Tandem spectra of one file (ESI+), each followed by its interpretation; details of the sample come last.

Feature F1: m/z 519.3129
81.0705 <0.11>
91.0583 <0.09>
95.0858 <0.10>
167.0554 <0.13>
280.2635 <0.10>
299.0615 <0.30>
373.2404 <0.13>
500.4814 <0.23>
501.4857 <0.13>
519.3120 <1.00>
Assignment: Likely siloxane background ion. This scan alone may not settle the call. RT = 2299 s

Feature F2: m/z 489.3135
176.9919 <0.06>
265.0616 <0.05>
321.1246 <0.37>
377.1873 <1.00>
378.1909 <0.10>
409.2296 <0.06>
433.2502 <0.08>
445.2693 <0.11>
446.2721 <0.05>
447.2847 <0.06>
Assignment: Ion formula C23H48NNaO6P+; adduct and structure open. The selected precursor is its M+1 isotope peak. RT = 2303 s

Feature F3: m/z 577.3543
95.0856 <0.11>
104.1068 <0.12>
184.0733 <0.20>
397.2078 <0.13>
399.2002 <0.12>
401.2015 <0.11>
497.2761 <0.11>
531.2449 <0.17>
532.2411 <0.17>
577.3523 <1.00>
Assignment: Small ions: 104.1068 C5H14NO+, 95.0856 C7H11+. RT = 2304 s

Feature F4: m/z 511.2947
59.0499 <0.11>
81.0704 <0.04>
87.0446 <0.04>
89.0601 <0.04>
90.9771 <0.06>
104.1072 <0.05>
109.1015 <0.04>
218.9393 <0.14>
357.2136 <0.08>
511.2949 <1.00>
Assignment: Small ions: 109.1015 C8H13+, 104.1072 C5H14NO+, 89.0601 C4H9O2+, 87.0446 C4H7O2+, 81.0704 C6H9+, 59.0499 C3H7O+. RT = 2307 s

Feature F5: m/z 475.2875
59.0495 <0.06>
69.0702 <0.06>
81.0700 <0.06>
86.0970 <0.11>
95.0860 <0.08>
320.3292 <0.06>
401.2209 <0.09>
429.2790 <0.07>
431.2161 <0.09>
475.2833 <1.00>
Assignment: Small ions: 95.0860 C7H11+, 86.0970 C5H12N+, 81.0700 C6H9+, 69.0702 C5H9+, 59.0495 C3H7O+. RT = 2307 s

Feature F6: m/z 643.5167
59.0499 <0.07> [C3H7O+]
67.0549 <0.06> [C5H7+]
81.0705 <0.11> [C6H9+]
95.0861 <0.10> [C7H11+]
109.1015 <0.07> [C8H13+]
262.2530 <0.52> [C18H32N+]
280.2632 <0.20> [C18H34NO+]
500.4829 <1.00> [C34H62NO+]
501.4851 <0.13>
518.4929 <0.30> [C34H64NO2+]
Assignment: Tentatively CCCCCCCCCC=CCCC=CC(O)C(COP(=O)(O)CCN)NC(=O)CCCCCCCCCCCCCCC or a related isomer (C36H71N2O5P, [M+H]+). RT = 2324 s.
Possible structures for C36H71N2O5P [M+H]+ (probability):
  CCCCCCCCCC=CCCC=CC(O)C(COP(=O)(O)CCN)NC(=O)CCCCCCCCCCCCCCC (0.38)
  none of these (0.62)

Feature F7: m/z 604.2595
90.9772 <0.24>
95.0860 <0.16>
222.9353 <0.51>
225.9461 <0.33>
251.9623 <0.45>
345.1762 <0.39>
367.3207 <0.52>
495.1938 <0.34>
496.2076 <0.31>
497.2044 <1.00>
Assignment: Small ions: 95.0860 C7H11+. RT = 2327 s

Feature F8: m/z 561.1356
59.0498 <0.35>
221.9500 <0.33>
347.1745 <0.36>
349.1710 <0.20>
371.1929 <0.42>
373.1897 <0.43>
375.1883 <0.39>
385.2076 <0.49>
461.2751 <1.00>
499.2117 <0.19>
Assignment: Small ions: 59.0498 C3H7O+. RT = 2329 s

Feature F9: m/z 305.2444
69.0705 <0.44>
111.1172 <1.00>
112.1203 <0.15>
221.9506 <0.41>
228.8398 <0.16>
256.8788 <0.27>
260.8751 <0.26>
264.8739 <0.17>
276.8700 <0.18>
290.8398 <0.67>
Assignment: Small ions: 111.1172 C8H15+, 69.0705 C5H9+. RT = 2334 s

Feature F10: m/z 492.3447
81.0703 <0.03>
95.0860 <0.03>
155.0105 <0.06> [C3H8O5P+]
320.3309 <1.00> [C22H42N+]
321.3341 <0.12>
338.3414 <0.43> [C22H44NO+]
339.3438 <0.04>
418.3082 <0.11> [C22H45NO4P+]
474.3345 <0.12> [C25H49NO5P+]
492.3458 <0.06> [precursor]
Assignment: Probably LPE O-20:2, C25H50NO6P, as [M+H]+. RT = 2334 s

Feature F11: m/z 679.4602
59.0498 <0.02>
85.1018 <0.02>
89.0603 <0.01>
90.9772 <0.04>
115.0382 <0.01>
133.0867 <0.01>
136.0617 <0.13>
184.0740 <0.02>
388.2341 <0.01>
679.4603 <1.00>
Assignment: Tentative composition C33H68NaO12+. Another ion of the same compound would help confirm this. RT = 2337 s

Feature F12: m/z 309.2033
59.0499 <0.58> [C3H7O+]
69.0705 <0.15> [C5H9+]
81.0704 <0.14> [C6H9+]
83.0860 <0.15> [C6H11+]
95.0859 <0.13> [C7H11+]
97.1016 <0.15> [C7H13+]
111.1171 <0.10> [C8H15+]
245.2265 <0.17>
263.2367 <0.10>
309.2032 <1.00> [precursor]
Assignment: Tentative composition C16H30NaO4+. RT = 2338 s.
Possible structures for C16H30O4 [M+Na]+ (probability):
  3-butanoyloxydodecanoic acid, CCCCCCCCCC(CC(=O)O)OC(=O)CCC (0.20)
  none of these (0.80)

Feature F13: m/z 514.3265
59.0500 <0.06> [C3H7O+]
120.9661 <0.06>
145.9976 <0.06> [C2H6NNaO3P+]
176.9923 <0.50> [C3H7NaO5P+]
195.0027 <0.07> [C3H9NaO6P+]
221.9510 <0.02>
391.3189 <0.05> [C23H44NaO3+]
453.2737 <0.10> [C23H43NaO5P+]
471.2845 <1.00> [C23H45NaO6P+]
472.2880 <0.15>
Assignment: Probably LPE O-20:2, C25H50NO6P, as [M+Na]+. RT = 2338 s

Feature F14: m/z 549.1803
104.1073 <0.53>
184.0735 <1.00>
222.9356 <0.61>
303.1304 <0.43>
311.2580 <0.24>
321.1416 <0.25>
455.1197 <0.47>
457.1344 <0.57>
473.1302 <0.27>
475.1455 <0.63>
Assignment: Small ions: 104.1073 C5H14NO+. RT = 2339 s

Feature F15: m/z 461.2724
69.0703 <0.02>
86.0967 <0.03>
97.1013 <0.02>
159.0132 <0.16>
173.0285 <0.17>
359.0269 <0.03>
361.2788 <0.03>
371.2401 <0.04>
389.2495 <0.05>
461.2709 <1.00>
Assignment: Small ions: 97.1013 C7H13+, 86.0967 C5H12N+, 69.0703 C5H9+. RT = 2342 s

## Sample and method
Organism or sample type: Bathymodiolus azoricus
Instrument: Q Exactive
Preparation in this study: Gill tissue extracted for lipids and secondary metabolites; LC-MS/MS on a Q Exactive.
Study design: Gill tissue from different Bathymodiolus mussel species was extracted to profile lipids and secondary metabolites by LC-MS/MS. The design compares species, with several individuals per species.
Material: gill tissue
Project: Bathymodiolus comp
